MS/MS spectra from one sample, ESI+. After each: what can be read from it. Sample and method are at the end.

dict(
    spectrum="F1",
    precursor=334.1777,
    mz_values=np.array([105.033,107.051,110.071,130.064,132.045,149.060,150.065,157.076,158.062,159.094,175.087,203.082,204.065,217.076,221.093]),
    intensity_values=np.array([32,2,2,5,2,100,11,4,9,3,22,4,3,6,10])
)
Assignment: Formula candidates: C17H24N3O4+ (score 0.29, explains 98%). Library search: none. Retention 1.0 min.

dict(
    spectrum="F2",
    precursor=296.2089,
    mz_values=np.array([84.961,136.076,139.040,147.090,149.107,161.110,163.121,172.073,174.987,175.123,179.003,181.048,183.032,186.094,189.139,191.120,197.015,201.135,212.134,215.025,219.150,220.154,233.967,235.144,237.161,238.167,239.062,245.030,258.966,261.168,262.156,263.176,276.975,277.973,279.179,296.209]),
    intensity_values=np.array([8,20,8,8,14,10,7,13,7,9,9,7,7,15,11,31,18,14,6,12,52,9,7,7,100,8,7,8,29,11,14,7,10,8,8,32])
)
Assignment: Formula: undetermined. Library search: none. Retention 1.5 min.

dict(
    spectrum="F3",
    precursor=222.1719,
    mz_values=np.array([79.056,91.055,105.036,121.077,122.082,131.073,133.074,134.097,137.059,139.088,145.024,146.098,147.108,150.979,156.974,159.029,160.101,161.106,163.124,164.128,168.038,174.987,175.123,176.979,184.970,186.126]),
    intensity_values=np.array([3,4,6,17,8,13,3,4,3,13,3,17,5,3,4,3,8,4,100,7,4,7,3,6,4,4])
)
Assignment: Tentative composition C11H20N5+. Confidence 0.53. Retention 1.7 min.
Annotated peaks: 91.055 C7H7+ (C4H13N5 lost); 121.077 C7H9N2+ (C4H11N3 lost); 134.097 C9H12N+ (C2H8N4 lost); 163.124 C10H15N2+ (CH5N3 lost)

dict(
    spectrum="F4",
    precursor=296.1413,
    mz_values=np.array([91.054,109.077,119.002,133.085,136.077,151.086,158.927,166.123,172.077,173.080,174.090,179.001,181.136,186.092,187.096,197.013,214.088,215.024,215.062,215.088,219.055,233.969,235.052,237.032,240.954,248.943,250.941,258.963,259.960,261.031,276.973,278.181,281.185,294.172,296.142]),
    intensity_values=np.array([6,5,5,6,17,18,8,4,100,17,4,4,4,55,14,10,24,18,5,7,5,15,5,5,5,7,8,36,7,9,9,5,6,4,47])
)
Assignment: C17H18N3O2+; most likely C17H17N3O2 as [M+H]+. No structure assigned. Confidence 0.70. Retention 2.0 min.
Chance of each structure for C17H17N3O2 [M+H]+: Cc1nccn1CC1CCc2[nH]c3cc(O)ccc3c2C1=O: 7%; Cc1nccn1CC1CCc2[nH]c3c(O)cccc3c2C1=O (in silico): 4%; other: 89%
Annotated peaks: 91.054 C7H7+; 109.077 C6H9N2+ (C11H9NO2 lost); 136.077 C8H10NO+ (C9H8N2O lost); 151.086 C8H11N2O+ (C9H7NO lost); 172.077 C11H10NO+ (C6H8N2O lost); 174.090 C11H12NO+ (C6H6N2O lost); 186.092 C12H12NO+ (C5H6N2O lost); 214.088 C13H12NO2+ (C4H6N2 lost); 296.142 C17H18N3O2+ (precursor)

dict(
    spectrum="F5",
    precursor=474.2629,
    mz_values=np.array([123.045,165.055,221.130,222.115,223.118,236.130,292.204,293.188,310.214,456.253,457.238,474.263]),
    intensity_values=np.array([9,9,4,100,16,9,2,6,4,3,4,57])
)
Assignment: Likely Di-dihydrocaffeoyl spermidine, O=C(CCc1ccc(O)c(O)c1)NCCCCNCCCNC(=O)CCc1ccc(O)c(O)c1 (C25H35N3O6, [M+H]+). Class: Phenols. Confidence 0.80. Retention 2.7 min.
Chance of each structure for C25H35N3O6 [M+H]+: Di-dihydrocaffeoyl spermidine, O=C(CCc1ccc(O)c(O)c1)NCCCCNCCCNC(=O)CCc1ccc(O)c(O)c1: 80%; NCCCCN(CCCNC(=O)CCc1ccc(O)c(O)c1)C(=O)CCc1ccc(O)c(O)c1: 6%; NCCCNCCCCN(C(=O)CCc1ccc(O)c(O)c1)C(=O)CCc1ccc(O)c(O)c1: 3%; NCCCN(CCCCNC(=O)CCc1ccc(O)c(O)c1)C(=O)CCc1ccc(O)c(O)c1: 3%; other: 8%
Annotated peaks: 123.045 C7H7O2+ (piece *Cc1ccc(O)c(O)c1); 165.055 C9H9O3+ (piece *C(=O)CCc1ccc(O)c(O)c1); 222.115 C12H16NO3+ (piece *CCCNC(=O)CCc1ccc(O)c(O)c1); 236.130 C13H18NO3+ (piece *CCCCNC(=O)CCc1ccc(O)c(O)c1); 457.238 C25H33N2O6+ (NH3 lost); 474.263 C25H36N3O6+ (precursor)

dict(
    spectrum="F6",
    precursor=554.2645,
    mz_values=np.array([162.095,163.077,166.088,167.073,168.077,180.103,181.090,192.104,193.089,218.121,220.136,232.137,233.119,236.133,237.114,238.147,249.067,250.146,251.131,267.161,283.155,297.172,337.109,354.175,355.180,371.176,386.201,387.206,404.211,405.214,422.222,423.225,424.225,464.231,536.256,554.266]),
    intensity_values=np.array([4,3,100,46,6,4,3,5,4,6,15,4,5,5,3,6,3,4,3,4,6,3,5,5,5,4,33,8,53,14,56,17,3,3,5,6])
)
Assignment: Precursor loses C5H8O4 to 422.222. Formula candidates: C33H36N3O5+ (score 0.09, explains 97%). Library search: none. Retention 2.9 min.

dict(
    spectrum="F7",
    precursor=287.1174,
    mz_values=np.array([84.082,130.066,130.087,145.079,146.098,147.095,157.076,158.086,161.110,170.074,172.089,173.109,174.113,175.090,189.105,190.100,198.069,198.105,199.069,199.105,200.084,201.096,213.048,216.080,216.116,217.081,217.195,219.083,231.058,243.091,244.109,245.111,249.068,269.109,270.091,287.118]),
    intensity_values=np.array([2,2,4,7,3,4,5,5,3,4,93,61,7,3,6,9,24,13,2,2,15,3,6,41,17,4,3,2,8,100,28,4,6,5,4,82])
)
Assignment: The ion is C14H15N4O3+. Class: Pteridines and derivatives. Confidence 1.00. Retention 2.9 min.
Annotated peaks: 157.076 C10H9N2+ (C4H6N2O3 lost); 173.109 C11H13N2+ (C3H2N2O3 lost); 198.105 C12H12N3+ (C2H3NO3 lost); 244.109 C13H14N3O2+ (HNCO lost); 287.118 C14H15N4O3+ (precursor)

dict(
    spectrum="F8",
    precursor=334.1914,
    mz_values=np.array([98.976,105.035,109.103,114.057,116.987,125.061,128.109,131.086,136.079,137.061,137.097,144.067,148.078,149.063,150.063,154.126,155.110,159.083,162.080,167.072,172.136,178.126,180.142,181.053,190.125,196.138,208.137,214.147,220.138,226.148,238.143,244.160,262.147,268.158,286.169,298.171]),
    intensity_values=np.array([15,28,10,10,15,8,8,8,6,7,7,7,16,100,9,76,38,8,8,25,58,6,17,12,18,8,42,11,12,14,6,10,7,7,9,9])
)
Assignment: Precursor loses C6H10O5 to 172.136, C6H12O6 to 154.126. By mass alone: 114.057 C5H8NO2+, 109.103 C8H13+. Formula: undetermined. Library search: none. Retention 3.1 min.

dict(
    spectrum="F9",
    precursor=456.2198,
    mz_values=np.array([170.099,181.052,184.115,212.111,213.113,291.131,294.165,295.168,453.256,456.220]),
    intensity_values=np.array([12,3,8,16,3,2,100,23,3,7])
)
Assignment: Precursor loses C6H10O5 to 294.165. Formula candidates: C26H34NO4S+ (score 0.12, explains 93%). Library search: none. Retention 3.2 min.

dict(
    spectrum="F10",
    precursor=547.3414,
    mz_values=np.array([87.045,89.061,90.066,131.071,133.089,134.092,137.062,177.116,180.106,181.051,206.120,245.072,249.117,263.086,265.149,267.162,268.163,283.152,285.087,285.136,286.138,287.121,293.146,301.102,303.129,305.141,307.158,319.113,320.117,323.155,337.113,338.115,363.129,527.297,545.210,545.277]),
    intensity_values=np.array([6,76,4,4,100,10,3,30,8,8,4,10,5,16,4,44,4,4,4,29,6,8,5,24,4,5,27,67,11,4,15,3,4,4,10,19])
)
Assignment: By mass alone: 89.061 C4H9O2+, 87.045 C4H7O2+. Often a marker: 89.061 (polyethylene glycol unit); isomers are possible. Formula: undetermined. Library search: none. Retention 3.3 min.

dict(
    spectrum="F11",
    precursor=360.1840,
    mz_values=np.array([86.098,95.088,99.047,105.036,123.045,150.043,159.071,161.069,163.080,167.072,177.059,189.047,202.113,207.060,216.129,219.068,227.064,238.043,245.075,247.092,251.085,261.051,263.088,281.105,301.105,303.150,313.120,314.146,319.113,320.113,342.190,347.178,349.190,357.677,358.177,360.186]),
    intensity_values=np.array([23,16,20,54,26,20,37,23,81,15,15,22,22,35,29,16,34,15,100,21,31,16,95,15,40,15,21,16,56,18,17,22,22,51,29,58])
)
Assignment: Tentative composition C13H30NO10+. This spectrum alone may not be enough to confirm it. Retention 3.4 min.

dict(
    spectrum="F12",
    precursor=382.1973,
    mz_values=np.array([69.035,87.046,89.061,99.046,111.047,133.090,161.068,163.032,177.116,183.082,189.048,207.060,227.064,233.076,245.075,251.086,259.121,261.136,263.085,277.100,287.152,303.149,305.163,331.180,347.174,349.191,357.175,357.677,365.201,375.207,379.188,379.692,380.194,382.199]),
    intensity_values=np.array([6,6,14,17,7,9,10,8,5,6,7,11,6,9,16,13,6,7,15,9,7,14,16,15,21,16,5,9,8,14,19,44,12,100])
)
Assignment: By mass alone: 89.061 C4H9O2+, 87.046 C4H7O2+. Often a marker: 89.061 (polyethylene glycol unit); isomers are possible. Formula: undetermined. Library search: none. Retention 3.5 min.

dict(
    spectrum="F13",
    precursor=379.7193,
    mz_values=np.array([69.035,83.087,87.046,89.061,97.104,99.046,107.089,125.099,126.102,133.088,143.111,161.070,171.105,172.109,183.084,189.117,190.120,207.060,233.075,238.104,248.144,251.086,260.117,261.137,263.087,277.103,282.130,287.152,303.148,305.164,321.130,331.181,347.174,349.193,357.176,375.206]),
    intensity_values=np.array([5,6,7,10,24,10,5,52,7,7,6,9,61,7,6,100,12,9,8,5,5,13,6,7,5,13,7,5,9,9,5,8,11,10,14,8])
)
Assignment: By mass alone: 99.046 C5H7O2+, 89.061 C4H9O2+, 83.087 C6H11+. Formula: undetermined. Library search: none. Retention 3.5 min.

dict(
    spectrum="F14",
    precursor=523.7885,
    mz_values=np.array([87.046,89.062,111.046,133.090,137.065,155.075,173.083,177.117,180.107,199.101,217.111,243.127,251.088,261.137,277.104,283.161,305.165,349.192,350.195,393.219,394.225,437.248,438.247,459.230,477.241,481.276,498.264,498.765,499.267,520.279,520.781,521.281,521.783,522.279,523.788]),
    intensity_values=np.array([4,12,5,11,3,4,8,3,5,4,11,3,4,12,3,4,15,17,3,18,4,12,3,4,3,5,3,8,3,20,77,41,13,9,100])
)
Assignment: By mass alone: 111.046 C6H7O2+, 89.062 C4H9O2+. Often a marker: 89.062 (polyethylene glycol unit); isomers are possible. Formula: undetermined. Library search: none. Retention 3.6 min.

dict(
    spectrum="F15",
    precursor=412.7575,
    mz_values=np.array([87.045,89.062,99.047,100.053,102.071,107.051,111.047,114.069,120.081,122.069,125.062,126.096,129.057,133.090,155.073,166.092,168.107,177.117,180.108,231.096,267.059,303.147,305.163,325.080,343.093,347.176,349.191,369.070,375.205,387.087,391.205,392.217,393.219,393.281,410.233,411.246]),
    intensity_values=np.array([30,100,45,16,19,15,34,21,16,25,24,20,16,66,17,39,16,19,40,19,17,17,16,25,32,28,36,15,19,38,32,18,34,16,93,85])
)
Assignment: By mass alone: 89.062 C4H9O2+, 87.045 C4H7O2+. Often a marker: 89.062 (polyethylene glycol unit); isomers are possible. Formula: undetermined. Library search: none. Retention 3.6 min.

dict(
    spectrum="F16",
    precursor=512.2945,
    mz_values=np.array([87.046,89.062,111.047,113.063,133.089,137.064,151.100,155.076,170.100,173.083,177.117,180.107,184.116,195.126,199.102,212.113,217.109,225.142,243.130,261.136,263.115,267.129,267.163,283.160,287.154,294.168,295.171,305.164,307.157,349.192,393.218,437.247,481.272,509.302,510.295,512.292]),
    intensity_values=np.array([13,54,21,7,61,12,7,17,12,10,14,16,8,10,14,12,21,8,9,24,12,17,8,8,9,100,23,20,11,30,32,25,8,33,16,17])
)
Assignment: By mass alone: 89.062 C4H9O2+, 87.046 C4H7O2+. Often a marker: 89.062 (polyethylene glycol unit); isomers are possible. Formula: undetermined. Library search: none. Retention 3.6 min.

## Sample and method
Organism: Homo sapiens
Instrument: impact
Method: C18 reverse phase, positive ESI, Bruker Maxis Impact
Clinical group: type 1 diabetes
Material: feces
Extract: methanol-water (1:1)
Data set: SEED Grants - - Fecal
Tags: GNPS, SEED Grants, Metabolomics, Fecal
